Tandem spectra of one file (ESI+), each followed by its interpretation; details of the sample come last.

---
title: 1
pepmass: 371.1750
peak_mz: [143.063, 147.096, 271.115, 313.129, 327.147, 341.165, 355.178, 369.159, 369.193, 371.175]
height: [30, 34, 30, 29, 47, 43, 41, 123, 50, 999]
Neutral losses: CH2O to 341.165. Observed at 181 s.

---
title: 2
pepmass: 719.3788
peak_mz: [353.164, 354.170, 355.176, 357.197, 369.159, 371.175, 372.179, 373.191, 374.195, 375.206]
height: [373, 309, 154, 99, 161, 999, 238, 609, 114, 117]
Ranked ion formulas (unconfirmed): C34H59N2O12S+ 0.15. Observed at 178 s.

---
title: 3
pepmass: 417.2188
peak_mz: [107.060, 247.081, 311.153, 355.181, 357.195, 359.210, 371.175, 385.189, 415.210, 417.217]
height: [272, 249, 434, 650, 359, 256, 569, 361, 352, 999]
Neutral losses: C2H6O to 371.175. Ranked ion formulas (unconfirmed): C26H29N2O3+ 0.15. Observed at 174 s.

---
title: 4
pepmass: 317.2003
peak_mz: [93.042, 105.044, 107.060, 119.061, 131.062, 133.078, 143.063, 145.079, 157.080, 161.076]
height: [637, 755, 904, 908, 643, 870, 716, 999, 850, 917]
Fragments with one fitting formula: 119.061 C7H7N2+. Observed at 171 s.

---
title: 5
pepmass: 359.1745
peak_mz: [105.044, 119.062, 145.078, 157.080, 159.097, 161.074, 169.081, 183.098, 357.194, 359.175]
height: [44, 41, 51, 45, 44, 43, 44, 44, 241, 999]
Fragments with one fitting formula: 105.044 C6H5N2+. Observed at 176 s.

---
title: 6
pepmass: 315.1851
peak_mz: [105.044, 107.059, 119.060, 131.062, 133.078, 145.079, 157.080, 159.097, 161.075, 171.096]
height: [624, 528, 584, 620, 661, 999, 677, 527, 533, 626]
Fragments with one fitting formula: 119.060 C7H7N2+. Observed at 174 s.

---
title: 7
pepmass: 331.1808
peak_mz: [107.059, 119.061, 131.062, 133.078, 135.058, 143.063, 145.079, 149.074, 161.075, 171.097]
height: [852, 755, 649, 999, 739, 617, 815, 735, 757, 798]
Fragments with one fitting formula: 119.061 C7H7N2+. Observed at 180 s.

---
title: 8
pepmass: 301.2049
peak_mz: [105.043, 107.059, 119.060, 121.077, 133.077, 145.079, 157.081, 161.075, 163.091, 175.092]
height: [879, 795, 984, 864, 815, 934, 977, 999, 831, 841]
Not annotated. Observed at 172 s.

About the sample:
Organism or sample type: Sarcophyton glaucum
Mass spectrometer: maXis
Setting: Neco Channel
Extract: dichloromethane-methanol (1:1)
Material: soft coral crude extract
Method: C18 reverse phase, ESI positive, maXis
Strain: S. glaucum clade D
Latitude and longitude as deposited: 7.21 N, 134.38 E
Project: Sarcophyton coral samples from Palau
MassIVE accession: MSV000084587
